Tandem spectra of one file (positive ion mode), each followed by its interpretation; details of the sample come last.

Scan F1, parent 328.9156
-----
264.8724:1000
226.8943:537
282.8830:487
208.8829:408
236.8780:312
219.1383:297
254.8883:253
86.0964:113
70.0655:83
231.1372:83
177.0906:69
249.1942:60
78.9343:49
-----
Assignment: Reads as inorganic or metal-containing ion. Eluted at 3.2 min.

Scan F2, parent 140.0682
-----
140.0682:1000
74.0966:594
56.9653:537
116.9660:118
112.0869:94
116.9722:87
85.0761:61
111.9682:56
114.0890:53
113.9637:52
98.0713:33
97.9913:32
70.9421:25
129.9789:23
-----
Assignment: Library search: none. Formula: undetermined. By mass alone: 98.0713 C4H8N3+. Eluted at 3.4 min.

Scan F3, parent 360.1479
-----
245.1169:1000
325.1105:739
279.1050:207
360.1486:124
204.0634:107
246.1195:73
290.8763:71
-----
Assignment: Ion C16H26NO6S+, likely [M+NH4]+ of C16H22O6S; structure open. Eluted at 3.4 min.
Annotated peaks: 245.1169 C15H17O3+ | 279.1050 C15H19O3S+ (loss of CH7NO3) | 325.1105 C16H21O5S+ (loss of H2O + NH3) | 360.1486 C16H26NO6S+ (precursor)
Structure candidates for C16H22O6S [M+NH4]+, most likely first: 15% C=C1CC(O)C2C(CS(=O)OC)C(=O)OC2C2C(C)C(=O)CC12 | 7% CC1CC2OC(=O)C(CS(C)(=O)=O)C2C(O)C2(C)C(=O)C=CC12 | 7% C=C1CC(O)C2C(CS(C)(=O)=O)C(=O)OC2C2C(C)C(=O)CC12 | 71% not listed

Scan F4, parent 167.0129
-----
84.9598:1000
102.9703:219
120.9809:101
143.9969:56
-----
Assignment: Reads as inorganic or metal-containing ion. Eluted at 3.7 min.

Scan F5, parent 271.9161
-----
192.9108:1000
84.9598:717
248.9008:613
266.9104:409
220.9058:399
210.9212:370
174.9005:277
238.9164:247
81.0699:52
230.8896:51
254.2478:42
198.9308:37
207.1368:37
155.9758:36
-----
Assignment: Reads as inorganic or metal-containing ion. Eluted at 3.8 min.

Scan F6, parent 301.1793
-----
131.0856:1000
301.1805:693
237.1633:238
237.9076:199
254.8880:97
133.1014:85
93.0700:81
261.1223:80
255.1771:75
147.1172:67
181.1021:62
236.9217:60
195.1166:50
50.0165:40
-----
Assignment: Ion formula probably C19H25O3+. Possibly formed in the source. Eluted at 3.8 min.
Annotated peaks: 93.0700 C7H9+ | 131.0856 C10H11+ | 133.1014 C10H13+ | 147.1172 C11H15+ | 181.1021 C14H13+ | 195.1166 C15H15+ | 237.1633 C18H21+ (loss of CH2O2 + H2O) | 301.1805 C19H25O3+ (precursor)

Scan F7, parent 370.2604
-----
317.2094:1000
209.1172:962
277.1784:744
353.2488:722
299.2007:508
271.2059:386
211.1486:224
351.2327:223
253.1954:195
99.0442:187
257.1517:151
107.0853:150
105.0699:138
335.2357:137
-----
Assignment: Ion C20H36NO5+, likely [M+NH4]+ of C20H32O5; structure open. Eluted at 3.8 min.
Annotated peaks: 99.0442 C5H7O2+ | 105.0699 C8H9+ | 107.0853 C8H11+ | 209.1172 C12H17O3+ | 253.1954 C19H25+ | 271.2059 C19H27O+ (loss of CH9NO4) | 299.2007 C20H27O2+ (loss of H9NO3)

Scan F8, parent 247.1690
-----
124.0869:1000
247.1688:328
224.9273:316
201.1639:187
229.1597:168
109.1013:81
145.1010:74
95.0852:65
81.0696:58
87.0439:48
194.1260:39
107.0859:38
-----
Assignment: Composition C16H23O2+; not identified further. This scan alone may not settle the call. Eluted at 4.1 min.

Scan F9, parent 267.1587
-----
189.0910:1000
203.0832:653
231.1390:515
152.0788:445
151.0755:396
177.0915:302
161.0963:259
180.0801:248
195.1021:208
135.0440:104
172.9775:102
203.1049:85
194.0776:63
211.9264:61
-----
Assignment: Ion C15H23O4+, likely [M+H]+ of C15H22O4; structure open. Eluted at 4.3 min.
Annotated peaks: 135.0440 C8H7O2+ | 151.0755 C9H11O2+ | 161.0963 C11H13O+ | 177.0915 C11H13O2+ (loss of C4H10O2) | 189.0910 C12H13O2+ (loss of C3H10O2) | 195.1021 C11H15O3+ (loss of C4H8O) | 231.1390 C15H19O2+ (loss of 2 H2O)

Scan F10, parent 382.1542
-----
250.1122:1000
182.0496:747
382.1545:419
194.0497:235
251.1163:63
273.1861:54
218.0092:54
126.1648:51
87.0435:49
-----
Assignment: [M+H]+ of C16H23N5O4S, probably CSc1nc(NCC=C(C)C)c2ncn(C3OC(CO)C(O)C3O)c2n1. Likely class: Purine nucleosides. Eluted at 4.3 min.
Annotated peaks: 87.0435 C4H7O2+ | 182.0496 C6H8N5S+ | 194.0497 C7H8N5S+ | 250.1122 C11H16N5S+ (*n1cnc2c(NCC=C(C)C)nc(SC)nc21) | 382.1545 C16H24N5O4S+ (precursor)
Structure candidates for C16H23N5O4S [M+H]+, most likely first: 76% CSc1nc(NCC=C(C)C)c2ncn(C3OC(CO)C(O)C3O)c2n1 | 24% not listed

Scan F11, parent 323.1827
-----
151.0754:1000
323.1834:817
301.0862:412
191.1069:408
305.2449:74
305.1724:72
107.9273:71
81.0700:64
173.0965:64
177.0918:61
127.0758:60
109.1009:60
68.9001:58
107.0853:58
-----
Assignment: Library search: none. Formula: undetermined. By mass alone: 127.0758 C7H11O2+, 109.1009 C8H13+, 107.0853 C8H11+, 81.0700 C6H9+. Eluted at 4.3 min.

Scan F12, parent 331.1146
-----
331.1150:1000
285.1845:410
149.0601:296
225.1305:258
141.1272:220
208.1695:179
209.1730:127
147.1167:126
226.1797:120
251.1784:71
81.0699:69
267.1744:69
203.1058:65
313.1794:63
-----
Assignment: Composition C16H20NaO6+; not identified further. Another ion of the same compound would help confirm this. Eluted at 4.5 min.

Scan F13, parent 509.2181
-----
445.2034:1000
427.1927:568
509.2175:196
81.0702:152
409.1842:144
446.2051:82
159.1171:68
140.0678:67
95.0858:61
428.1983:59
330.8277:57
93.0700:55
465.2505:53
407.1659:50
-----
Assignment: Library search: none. Formula: undetermined. Precursor loses CH2O2 + H2O to 445.2034. By mass alone: 159.1171 C12H15+, 95.0858 C7H11+, 93.0700 C7H9+, 81.0702 C6H9+. Eluted at 4.7 min.

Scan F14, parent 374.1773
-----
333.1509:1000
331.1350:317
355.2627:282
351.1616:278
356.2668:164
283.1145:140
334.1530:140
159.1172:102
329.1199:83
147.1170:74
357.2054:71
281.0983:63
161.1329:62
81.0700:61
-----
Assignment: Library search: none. Candidate ion formulas, none certain: C21H28NO3S+ (score 0.14, explains 67%). Precursor loses C3H9NO2 to 283.1145. By mass alone: 161.1329 C12H17+, 159.1172 C12H15+, 147.1170 C11H15+, 81.0700 C6H9+. Eluted at 4.8 min.

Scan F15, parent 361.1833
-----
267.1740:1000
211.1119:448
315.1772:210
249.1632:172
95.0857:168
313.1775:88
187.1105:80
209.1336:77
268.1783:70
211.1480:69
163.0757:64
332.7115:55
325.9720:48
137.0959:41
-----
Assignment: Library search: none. Candidate ion formulas, none certain: C21H29O3S+ (score 0.63, explains 70%). If C21H29O3S+: assigned ions: 315.1772 C20H27OS+, 267.1740 C19H23O+, 249.1632 C19H21+, 211.1480 C16H19+, 211.1119 C15H15O+, 163.0757 C10H11O2+, 137.0959 C9H13O+, 95.0857 C7H11+. Precursor loses CH2O2 to 315.1772. Eluted at 4.9 min.

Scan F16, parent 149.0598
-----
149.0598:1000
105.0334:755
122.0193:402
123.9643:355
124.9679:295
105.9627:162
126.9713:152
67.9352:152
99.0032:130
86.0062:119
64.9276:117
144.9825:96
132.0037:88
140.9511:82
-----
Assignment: Ion formula probably C9H9O2+. Eluted at 4.9 min.

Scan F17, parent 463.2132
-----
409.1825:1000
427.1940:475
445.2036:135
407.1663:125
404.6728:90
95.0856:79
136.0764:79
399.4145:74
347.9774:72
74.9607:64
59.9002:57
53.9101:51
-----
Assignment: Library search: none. Candidate ion formulas, none certain: C16H35N2O13+ (score 0.41, explains 66%). Precursor loses H2O to 445.2036, 3 H2O to 409.1825. By mass alone: 136.0764 C8H10NO+, 95.0856 C7H11+. Eluted at 5.0 min.

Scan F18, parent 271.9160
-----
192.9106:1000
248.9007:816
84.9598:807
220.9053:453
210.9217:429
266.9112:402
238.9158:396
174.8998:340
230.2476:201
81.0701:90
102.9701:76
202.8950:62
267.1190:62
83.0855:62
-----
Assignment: Reads as inorganic or metal-containing ion. Eluted at 5.0 min.

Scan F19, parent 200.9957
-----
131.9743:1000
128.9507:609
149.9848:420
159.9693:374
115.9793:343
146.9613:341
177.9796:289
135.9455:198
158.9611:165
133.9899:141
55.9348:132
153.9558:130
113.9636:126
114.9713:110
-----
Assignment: Reads as inorganic or metal-containing ion. Eluted at 5.1 min.

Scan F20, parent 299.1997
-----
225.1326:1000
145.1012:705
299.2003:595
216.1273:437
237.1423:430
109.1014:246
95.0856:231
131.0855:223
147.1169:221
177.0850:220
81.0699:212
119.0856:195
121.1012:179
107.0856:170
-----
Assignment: Ion formula probably C20H27O2+. Eluted at 5.3 min.
Annotated peaks: 81.0699 C6H9+ | 95.0856 C7H11+ | 107.0856 C8H11+ | 109.1014 C8H13+ | 119.0856 C9H11+ | 121.1012 C9H13+ | 131.0855 C10H11+ | 145.1012 C11H13+ | 147.1169 C11H15+ | 299.2003 C20H27O2+ (precursor)

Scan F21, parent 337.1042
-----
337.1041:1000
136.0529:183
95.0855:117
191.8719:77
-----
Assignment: Ion formula probably C18H18NaO5+. Eluted at 5.3 min.
Annotated peaks: 95.0855 C7H11+ | 136.0529 C8H8O2+• | 337.1041 C18H18NaO5+ (precursor)

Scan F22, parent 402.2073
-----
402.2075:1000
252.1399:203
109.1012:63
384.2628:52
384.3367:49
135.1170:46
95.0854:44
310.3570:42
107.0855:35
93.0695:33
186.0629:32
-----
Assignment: Ion C21H33NNaO3S+, likely [M+Na]+ of C21H33NO3S; structure open. Likely class: Benzopyrans. Another ion of the same compound would help confirm this. Eluted at 5.4 min.
Annotated peaks: 93.0695 C7H9+ | 95.0854 C7H11+ | 107.0855 C8H11+ | 109.1012 C8H13+ | 135.1170 C10H15+ | 252.1399 C12H23NNaOS+ | 402.2075 C21H33NNaO3S+ (precursor)

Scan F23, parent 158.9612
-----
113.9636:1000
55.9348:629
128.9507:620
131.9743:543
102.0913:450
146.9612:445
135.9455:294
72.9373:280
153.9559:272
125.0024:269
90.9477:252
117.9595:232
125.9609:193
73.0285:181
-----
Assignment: Reads as inorganic or metal-containing ion. Eluted at 5.5 min.

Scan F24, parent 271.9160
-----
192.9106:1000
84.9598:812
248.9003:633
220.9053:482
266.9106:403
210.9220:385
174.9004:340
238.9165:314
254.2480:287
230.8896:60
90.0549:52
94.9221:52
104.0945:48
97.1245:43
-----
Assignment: Reads as inorganic or metal-containing ion. Eluted at 5.5 min.

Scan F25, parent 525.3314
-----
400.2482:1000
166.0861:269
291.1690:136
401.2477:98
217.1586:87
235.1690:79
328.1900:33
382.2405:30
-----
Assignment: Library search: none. Candidate ion formulas, none certain: C31H45N2O5+ (score 0.46, explains 77%). Eluted at 5.6 min.

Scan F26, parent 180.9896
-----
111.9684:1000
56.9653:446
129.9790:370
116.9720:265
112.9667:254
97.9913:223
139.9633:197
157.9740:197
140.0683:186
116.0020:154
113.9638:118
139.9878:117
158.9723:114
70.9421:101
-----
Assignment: Reads as inorganic or metal-containing ion. Eluted at 5.9 min.

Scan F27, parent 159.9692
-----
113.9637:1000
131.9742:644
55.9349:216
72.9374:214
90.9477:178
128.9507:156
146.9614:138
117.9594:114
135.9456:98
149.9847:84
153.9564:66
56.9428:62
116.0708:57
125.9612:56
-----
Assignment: Reads as inorganic or metal-containing ion. Eluted at 5.9 min.

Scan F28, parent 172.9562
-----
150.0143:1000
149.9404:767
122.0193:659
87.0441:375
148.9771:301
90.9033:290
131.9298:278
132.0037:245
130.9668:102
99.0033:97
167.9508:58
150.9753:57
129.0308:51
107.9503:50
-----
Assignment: Reads as inorganic or metal-containing ion. This scan alone may not settle the call. Eluted at 6.2 min.

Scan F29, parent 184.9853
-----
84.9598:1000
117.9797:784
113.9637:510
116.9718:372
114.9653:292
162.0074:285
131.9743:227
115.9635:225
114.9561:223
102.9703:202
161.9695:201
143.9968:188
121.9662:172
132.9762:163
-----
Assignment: Reads as inorganic or metal-containing ion. Eluted at 6.3 min.

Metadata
Organism or sample type: Mus musculus
Mass spectrometer: Q Exactive
Preparation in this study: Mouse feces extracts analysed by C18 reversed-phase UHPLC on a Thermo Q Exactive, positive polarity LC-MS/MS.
This injection: medium: high-fat diet; genotype: wild type; material: feces
Title: SEED - Fpr1
